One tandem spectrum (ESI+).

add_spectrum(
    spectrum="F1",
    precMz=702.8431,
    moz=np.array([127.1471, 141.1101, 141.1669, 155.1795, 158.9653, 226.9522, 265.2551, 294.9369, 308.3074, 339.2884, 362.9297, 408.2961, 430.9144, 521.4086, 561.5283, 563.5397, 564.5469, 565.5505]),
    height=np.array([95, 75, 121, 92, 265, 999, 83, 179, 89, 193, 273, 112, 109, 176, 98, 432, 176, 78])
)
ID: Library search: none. Formula: undetermined. Fragments with one fitting formula: 155.1795 C11H23+, 127.1471 C9H19+. RT = 36.9 min

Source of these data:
Organism or sample type: Pseudomonas aeruginosa
Mass spectrometer: maXis
Preparation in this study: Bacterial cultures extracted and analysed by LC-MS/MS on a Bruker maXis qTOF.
Sample metadata: genotype: wild type; strain: PAO1
Data set: Paeruginosa PAO1 - PhzF2 metabolomics
